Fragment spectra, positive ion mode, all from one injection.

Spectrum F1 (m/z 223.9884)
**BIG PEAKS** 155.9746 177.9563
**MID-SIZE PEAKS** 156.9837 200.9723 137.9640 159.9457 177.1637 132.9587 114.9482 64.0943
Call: Reads as inorganic or metal-containing ion. Confidence 0.80. Eluted at 7.2 min.

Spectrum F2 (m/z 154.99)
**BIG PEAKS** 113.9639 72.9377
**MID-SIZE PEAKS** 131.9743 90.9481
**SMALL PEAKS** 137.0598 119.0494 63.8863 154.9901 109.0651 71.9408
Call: Reads as inorganic or metal-containing ion. Confidence 0.80. Eluted at 7.2 min.

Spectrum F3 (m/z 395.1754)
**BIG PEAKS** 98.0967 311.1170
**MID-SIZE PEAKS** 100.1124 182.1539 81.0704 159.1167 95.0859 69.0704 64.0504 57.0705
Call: Fragments with one fitting formula: 159.1167 C12H15+, 100.1124 C6H14N+, 98.0967 C6H12N+, 95.0859 C7H11+, 81.0704 C6H9+, 69.0704 C5H9+, 57.0705 C4H9+. No formula scored well. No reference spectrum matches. Eluted at 7.2 min.

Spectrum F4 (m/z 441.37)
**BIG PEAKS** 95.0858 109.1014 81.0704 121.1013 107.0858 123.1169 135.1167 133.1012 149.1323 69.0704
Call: Fragments with one fitting formula: 149.1323 C11H17+, 135.1167 C10H15+, 133.1012 C10H13+, 123.1169 C9H15+, 121.1013 C9H13+, 109.1014 C8H13+, 107.0858 C8H11+, 95.0858 C7H11+, 81.0704 C6H9+, 69.0704 C5H9+. No formula scored well. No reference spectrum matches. Eluted at 7.2 min.

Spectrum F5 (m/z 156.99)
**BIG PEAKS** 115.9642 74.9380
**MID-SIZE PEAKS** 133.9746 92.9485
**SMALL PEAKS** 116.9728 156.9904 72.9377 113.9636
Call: Reads as inorganic or metal-containing ion. Confidence 0.80. Eluted at 7.2 min.

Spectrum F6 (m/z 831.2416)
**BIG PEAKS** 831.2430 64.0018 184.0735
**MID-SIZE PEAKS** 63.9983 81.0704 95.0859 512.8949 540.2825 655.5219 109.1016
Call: Fragments with one fitting formula: 109.1016 C8H13+, 95.0859 C7H11+, 81.0704 C6H9+. No formula scored well. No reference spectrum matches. Eluted at 7.2 min.

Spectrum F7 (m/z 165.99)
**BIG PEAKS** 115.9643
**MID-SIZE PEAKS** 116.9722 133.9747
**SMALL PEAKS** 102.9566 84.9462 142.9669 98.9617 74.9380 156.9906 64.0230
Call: Reads as inorganic or metal-containing ion. Confidence 0.80. Eluted at 7.2 min.

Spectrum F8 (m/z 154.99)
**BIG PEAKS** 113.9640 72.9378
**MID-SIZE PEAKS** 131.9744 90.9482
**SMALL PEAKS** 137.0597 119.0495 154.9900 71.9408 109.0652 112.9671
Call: Reads as inorganic or metal-containing ion. Confidence 0.80. Eluted at 7.2 min.

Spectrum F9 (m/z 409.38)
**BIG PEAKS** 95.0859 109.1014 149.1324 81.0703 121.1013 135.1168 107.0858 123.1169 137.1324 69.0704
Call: Fragments with one fitting formula: 149.1324 C11H17+, 137.1324 C10H17+, 135.1168 C10H15+, 123.1169 C9H15+, 121.1013 C9H13+, 109.1014 C8H13+, 107.0858 C8H11+, 95.0859 C7H11+, 81.0703 C6H9+, 69.0704 C5H9+. No formula scored well. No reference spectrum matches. Eluted at 7.2 min.

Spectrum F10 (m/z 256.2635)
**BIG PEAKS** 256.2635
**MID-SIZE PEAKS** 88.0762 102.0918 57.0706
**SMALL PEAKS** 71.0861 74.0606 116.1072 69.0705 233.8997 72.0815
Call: Fragments with one fitting formula: 116.1072 C6H14NO+, 102.0918 C5H12NO+, 88.0762 C4H10NO+, 74.0606 C3H8NO+, 71.0861 C5H11+, 69.0705 C5H9+. No formula scored well. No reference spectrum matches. Eluted at 7.2 min.

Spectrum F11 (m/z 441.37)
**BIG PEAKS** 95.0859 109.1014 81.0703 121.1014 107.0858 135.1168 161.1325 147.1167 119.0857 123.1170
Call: Fragments with one fitting formula: 161.1325 C12H17+, 147.1167 C11H15+, 135.1168 C10H15+, 123.1170 C9H15+, 121.1014 C9H13+, 119.0857 C9H11+, 109.1014 C8H13+, 107.0858 C8H11+, 95.0859 C7H11+, 81.0703 C6H9+. No formula scored well. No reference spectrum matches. Eluted at 7.2 min.

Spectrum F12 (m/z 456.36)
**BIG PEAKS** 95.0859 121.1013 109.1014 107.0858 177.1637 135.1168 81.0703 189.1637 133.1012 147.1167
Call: Fragments with one fitting formula: 147.1167 C11H15+, 135.1168 C10H15+, 133.1012 C10H13+, 121.1013 C9H13+, 109.1014 C8H13+, 107.0858 C8H11+, 95.0859 C7H11+, 81.0703 C6H9+. No formula scored well. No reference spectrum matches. Eluted at 7.2 min.

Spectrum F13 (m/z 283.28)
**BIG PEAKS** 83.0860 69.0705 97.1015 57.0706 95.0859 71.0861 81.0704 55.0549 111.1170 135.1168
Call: Fragments with one fitting formula: 83.0860 C6H11+, 81.0704 C6H9+, 71.0861 C5H11+, 69.0705 C5H9+. No formula scored well. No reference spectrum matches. Eluted at 7.3 min.

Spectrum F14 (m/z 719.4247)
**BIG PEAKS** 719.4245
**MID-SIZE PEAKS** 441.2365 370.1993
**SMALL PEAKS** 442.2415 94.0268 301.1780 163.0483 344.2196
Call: No formula scored well. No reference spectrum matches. Eluted at 7.3 min.

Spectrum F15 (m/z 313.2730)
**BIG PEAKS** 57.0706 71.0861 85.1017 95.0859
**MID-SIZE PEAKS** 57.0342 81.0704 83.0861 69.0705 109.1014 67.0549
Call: Fragments with one fitting formula: 109.1014 C8H13+, 95.0859 C7H11+, 85.1017 C6H13+, 83.0861 C6H11+, 81.0704 C6H9+, 71.0861 C5H11+, 69.0705 C5H9+, 67.0549 C5H7+. No formula scored well. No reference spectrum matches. Eluted at 7.3 min.

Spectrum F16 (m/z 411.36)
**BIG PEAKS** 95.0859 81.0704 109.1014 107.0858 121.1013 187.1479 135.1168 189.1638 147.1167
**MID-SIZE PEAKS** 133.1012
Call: Fragments with one fitting formula: 147.1167 C11H15+, 135.1168 C10H15+, 133.1012 C10H13+, 121.1013 C9H13+, 109.1014 C8H13+, 107.0858 C8H11+, 95.0859 C7H11+, 81.0704 C6H9+. No formula scored well. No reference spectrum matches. Eluted at 7.3 min.

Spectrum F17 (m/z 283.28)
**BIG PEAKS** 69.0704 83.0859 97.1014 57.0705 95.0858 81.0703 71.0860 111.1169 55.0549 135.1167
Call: Fragments with one fitting formula: 83.0859 C6H11+, 81.0703 C6H9+, 71.0860 C5H11+, 69.0704 C5H9+, 57.0705 C4H9+, 55.0549 C4H7+. No formula scored well. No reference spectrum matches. Eluted at 7.3 min.

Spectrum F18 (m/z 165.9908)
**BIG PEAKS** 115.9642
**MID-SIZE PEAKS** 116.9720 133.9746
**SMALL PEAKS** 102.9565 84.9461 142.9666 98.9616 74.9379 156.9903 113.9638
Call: Reads as inorganic or metal-containing ion. Confidence 0.80. Eluted at 7.3 min.

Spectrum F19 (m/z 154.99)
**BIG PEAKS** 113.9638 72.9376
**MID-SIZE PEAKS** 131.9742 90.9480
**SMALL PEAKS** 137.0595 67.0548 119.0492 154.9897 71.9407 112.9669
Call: Reads as inorganic or metal-containing ion. Confidence 0.80. Eluted at 7.3 min.

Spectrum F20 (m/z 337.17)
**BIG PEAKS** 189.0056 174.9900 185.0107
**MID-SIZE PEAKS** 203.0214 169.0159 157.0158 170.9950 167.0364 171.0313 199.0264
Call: Reads as nickel adduct ion (NiC15H35O2S+). Confidence 0.66. Eluted at 7.3 min.

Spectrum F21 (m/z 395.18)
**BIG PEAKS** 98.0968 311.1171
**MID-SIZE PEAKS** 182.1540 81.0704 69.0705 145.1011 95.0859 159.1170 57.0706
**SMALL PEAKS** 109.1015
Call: Fragments with one fitting formula: 159.1170 C12H15+, 145.1011 C11H13+, 98.0968 C6H12N+, 95.0859 C7H11+, 81.0704 C6H9+, 69.0705 C5H9+. No formula scored well. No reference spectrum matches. Eluted at 7.3 min.

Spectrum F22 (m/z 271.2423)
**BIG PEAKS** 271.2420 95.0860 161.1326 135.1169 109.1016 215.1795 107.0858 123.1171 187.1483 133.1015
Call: Fragments with one fitting formula: 161.1326 C12H17+, 135.1169 C10H15+, 133.1015 C10H13+, 123.1171 C9H15+, 109.1016 C8H13+, 107.0858 C8H11+, 95.0860 C7H11+. No formula scored well. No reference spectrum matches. Eluted at 7.3 min.

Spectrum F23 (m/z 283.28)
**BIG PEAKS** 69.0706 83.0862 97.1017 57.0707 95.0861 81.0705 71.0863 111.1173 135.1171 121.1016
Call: Fragments with one fitting formula: 83.0862 C6H11+, 81.0705 C6H9+. No formula scored well. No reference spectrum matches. Eluted at 7.4 min.

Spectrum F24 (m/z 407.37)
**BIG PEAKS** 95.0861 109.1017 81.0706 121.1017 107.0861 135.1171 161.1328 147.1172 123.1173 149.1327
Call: Fragments with one fitting formula: 161.1328 C12H17+, 149.1327 C11H17+, 147.1172 C11H15+, 135.1171 C10H15+, 123.1173 C9H15+, 121.1017 C9H13+, 109.1017 C8H13+, 107.0861 C8H11+, 95.0861 C7H11+, 81.0706 C6H9+. No formula scored well. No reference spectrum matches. Eluted at 7.4 min.

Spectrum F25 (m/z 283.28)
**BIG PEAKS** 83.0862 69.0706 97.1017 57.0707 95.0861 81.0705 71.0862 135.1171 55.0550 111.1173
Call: Fragments with one fitting formula: 83.0862 C6H11+, 81.0705 C6H9+. No formula scored well. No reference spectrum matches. Eluted at 7.4 min.

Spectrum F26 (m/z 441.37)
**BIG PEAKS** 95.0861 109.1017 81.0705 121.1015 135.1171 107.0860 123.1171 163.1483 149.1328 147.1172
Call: Fragments with one fitting formula: 163.1483 C12H19+, 149.1328 C11H17+, 147.1172 C11H15+, 135.1171 C10H15+, 123.1171 C9H15+, 121.1015 C9H13+, 109.1017 C8H13+, 107.0860 C8H11+, 95.0861 C7H11+, 81.0705 C6H9+. No formula scored well. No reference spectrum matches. Eluted at 7.4 min.

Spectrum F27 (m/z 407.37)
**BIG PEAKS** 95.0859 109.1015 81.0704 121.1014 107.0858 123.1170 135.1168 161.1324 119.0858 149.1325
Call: Fragments with one fitting formula: 161.1324 C12H17+, 149.1325 C11H17+, 135.1168 C10H15+, 123.1170 C9H15+, 121.1014 C9H13+, 119.0858 C9H11+, 109.1015 C8H13+, 107.0858 C8H11+, 95.0859 C7H11+, 81.0704 C6H9+. No formula scored well. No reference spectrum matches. Eluted at 7.4 min.

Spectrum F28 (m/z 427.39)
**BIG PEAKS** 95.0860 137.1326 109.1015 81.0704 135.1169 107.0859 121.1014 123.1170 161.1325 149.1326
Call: Fragments with one fitting formula: 161.1325 C12H17+, 149.1326 C11H17+, 137.1326 C10H17+, 135.1169 C10H15+, 123.1170 C9H15+, 121.1014 C9H13+, 109.1015 C8H13+, 107.0859 C8H11+, 95.0860 C7H11+, 81.0704 C6H9+. No formula scored well. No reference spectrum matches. Eluted at 7.4 min.

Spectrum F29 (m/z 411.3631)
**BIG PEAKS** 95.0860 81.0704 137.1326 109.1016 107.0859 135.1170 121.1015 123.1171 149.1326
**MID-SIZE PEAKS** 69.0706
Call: Fragments with one fitting formula: 149.1326 C11H17+, 137.1326 C10H17+, 135.1170 C10H15+, 123.1171 C9H15+, 121.1015 C9H13+, 109.1016 C8H13+, 107.0859 C8H11+, 95.0860 C7H11+, 81.0704 C6H9+. No formula scored well. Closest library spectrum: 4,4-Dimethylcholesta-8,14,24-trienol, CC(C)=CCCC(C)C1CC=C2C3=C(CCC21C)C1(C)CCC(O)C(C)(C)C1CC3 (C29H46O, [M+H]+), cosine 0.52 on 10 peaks; too weak to name it. Eluted at 7.4 min.

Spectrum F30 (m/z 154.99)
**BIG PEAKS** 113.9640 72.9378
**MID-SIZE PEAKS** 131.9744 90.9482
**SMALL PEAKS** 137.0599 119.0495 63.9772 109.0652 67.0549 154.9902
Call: Reads as inorganic or metal-containing ion. Confidence 0.80. Eluted at 7.4 min.

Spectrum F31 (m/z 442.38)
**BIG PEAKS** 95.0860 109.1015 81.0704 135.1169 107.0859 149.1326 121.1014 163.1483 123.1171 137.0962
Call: Fragments with one fitting formula: 163.1483 C12H19+, 149.1326 C11H17+, 137.0962 C9H13O+, 135.1169 C10H15+, 123.1171 C9H15+, 121.1014 C9H13+, 109.1015 C8H13+, 107.0859 C8H11+, 95.0860 C7H11+, 81.0704 C6H9+. No formula scored well. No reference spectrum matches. Eluted at 7.4 min.

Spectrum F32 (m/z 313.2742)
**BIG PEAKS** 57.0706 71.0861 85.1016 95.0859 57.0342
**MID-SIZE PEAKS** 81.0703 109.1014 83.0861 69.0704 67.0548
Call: Fragments with one fitting formula: 109.1014 C8H13+, 95.0859 C7H11+, 85.1016 C6H13+, 83.0861 C6H11+, 81.0703 C6H9+, 71.0861 C5H11+, 69.0704 C5H9+, 67.0548 C5H7+. No formula scored well. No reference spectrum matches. Eluted at 7.5 min.

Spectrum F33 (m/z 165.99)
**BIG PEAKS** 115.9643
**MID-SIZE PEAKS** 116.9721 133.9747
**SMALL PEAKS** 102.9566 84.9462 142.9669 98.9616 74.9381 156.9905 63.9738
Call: Reads as inorganic or metal-containing ion. Confidence 0.80. Eluted at 7.5 min.

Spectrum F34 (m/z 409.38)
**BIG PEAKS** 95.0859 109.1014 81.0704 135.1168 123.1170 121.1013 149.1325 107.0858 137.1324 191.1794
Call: Fragments with one fitting formula: 149.1325 C11H17+, 137.1324 C10H17+, 135.1168 C10H15+, 123.1170 C9H15+, 121.1013 C9H13+, 109.1014 C8H13+, 107.0858 C8H11+, 95.0859 C7H11+, 81.0704 C6H9+. No formula scored well. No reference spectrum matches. Eluted at 7.5 min.

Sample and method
Species: Euphorbiaceae
MS platform: Q-Exactive Plus
Preparation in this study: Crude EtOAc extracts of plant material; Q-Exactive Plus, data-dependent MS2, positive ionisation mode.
Extract: ethyl acetate
Setting: New Caledonia
Method: Q-Exactive Plus, ddMS2, positive mode
Material: plant crude extract
Study: New Caledonian Euphorbiaceae part1
Accession: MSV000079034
